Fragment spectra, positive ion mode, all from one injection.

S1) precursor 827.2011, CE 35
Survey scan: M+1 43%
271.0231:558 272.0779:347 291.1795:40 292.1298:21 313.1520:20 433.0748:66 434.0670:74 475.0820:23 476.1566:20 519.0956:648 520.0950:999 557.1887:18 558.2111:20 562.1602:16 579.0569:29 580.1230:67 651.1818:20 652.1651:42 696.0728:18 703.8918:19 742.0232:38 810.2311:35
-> Ion formula C39H39O20+; adduct and structure open. This scan alone may not settle the call. RT = 52.7 min

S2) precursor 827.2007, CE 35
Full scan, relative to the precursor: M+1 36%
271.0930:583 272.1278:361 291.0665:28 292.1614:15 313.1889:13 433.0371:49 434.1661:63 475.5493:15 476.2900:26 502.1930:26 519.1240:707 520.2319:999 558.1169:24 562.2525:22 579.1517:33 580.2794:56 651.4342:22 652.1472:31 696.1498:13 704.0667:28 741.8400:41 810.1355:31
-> Ion formula C39H39O20+; adduct and structure open. This scan alone may not settle the call. RT = 52.7 min

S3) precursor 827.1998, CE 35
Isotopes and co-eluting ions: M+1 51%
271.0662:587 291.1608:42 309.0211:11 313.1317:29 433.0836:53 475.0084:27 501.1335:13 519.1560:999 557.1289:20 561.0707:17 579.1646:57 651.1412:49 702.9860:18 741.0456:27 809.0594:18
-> Ion formula C39H39O20+; adduct and structure open. This scan alone may not settle the call. RT = 52.6 min

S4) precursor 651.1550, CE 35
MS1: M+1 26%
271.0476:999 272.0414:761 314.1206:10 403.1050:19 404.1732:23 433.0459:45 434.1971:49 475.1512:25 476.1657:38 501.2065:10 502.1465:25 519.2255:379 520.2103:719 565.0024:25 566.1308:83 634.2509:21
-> Ion formula C29H31O17+; adduct and structure open. This scan alone may not settle the call. Some main peaks are unassigned, so the spectrum may be mixed. RT = 52.7 min

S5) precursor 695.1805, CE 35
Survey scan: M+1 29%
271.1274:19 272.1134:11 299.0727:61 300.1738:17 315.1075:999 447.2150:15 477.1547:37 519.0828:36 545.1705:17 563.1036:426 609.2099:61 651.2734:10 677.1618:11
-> Ion formula C31H35O18+; adduct and structure open. This scan alone may not settle the call. RT = 52.6 min.
Peak assignments: 315.1075 C14H19O8+; 563.1036 C25H23O15+ loss of C6H12O3

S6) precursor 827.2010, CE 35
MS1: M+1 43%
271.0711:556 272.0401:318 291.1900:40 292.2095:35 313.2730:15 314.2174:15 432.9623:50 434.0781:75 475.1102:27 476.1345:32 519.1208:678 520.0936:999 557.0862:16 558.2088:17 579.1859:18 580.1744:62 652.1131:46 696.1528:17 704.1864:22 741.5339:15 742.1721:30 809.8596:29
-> Ion formula C39H39O20+; adduct and structure open. This scan alone may not settle the call. RT = 52.8 min

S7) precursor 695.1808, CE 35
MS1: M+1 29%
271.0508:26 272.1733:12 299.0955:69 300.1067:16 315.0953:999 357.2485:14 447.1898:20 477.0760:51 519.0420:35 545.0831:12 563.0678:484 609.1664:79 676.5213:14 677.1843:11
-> Ion formula C31H35O18+; adduct and structure open. This scan alone may not settle the call. RT = 52.7 min

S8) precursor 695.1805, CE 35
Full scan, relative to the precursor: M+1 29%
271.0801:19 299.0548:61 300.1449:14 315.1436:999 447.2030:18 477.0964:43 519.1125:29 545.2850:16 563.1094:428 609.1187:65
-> Ion formula C31H35O18+; adduct and structure open. This scan alone may not settle the call. RT = 52.7 min.
Peak assignments: 299.0548 C16H11O6+; 315.1436 C15H23O7+

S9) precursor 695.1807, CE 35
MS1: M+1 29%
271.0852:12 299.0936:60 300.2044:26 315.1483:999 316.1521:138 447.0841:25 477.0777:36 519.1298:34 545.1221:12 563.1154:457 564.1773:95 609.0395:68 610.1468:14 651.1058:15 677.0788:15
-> Ion formula C31H35O18+; adduct and structure open. This scan alone may not settle the call. Some main peaks are unassigned, so the spectrum may be mixed. RT = 52.7 min

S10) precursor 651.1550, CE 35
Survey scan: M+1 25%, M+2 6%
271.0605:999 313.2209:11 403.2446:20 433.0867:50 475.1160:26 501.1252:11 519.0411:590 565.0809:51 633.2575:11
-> Ion formula C29H31O17+; adduct and structure open. This scan alone may not settle the call. RT = 52.6 min.
Peak assignments: 271.0605 C15H11O5+; 519.0411 C22H15O15+ loss of C7H16O2; 565.0809 C24H21O16+ loss of C5H10O

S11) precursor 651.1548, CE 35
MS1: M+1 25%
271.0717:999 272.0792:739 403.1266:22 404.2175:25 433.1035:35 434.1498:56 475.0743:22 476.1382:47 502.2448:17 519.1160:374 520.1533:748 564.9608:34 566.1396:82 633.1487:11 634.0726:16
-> Ion formula C29H31O17+; adduct and structure open. This scan alone may not settle the call. Some main peaks are unassigned, so the spectrum may be mixed. RT = 52.7 min

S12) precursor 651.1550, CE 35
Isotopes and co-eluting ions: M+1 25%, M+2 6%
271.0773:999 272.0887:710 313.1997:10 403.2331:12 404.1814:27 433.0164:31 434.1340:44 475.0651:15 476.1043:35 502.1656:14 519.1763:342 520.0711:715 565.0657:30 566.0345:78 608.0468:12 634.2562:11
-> Ion formula C29H31O17+; adduct and structure open. This scan alone may not settle the call. RT = 52.7 min.
Peak assignments: 272.0887 C12H16O7+•; 520.0711 C19H20O17+•

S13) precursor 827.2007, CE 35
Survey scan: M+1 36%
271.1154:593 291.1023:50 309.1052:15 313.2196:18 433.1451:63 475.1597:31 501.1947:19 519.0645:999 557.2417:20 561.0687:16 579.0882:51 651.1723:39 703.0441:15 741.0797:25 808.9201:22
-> Ion formula C39H39O20+; adduct and structure open. This scan alone may not settle the call. RT = 52.7 min

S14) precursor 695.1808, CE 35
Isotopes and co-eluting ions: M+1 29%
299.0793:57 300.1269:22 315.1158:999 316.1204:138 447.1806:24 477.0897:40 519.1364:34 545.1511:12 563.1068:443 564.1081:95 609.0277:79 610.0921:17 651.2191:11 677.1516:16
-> Ion formula C31H35O18+; adduct and structure open. This scan alone may not settle the call. RT = 52.7 min.
Peak assignments: 315.1158 C25H15+; 477.0897 C18H21O15+

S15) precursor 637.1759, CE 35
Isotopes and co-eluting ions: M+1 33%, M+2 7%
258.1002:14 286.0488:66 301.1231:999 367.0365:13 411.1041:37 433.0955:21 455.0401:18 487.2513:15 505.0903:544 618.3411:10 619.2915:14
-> Ion formula C29H33O16+; adduct and structure open. This scan alone may not settle the call. RT = 52.8 min.
Peak assignments: 301.1231 C21H17O2+

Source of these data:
Listed for the study as a whole: Petroselinum crispum, blank sample
Mass spectrometer: LTQ-FT (Thermo Fisher Scientific)
Run details: treatment: greenhouse grown; organism: Petroselinum crispum; cultivar: Paramount; tissue: shoot
Title: LC-MS analysis of parsley
Accession: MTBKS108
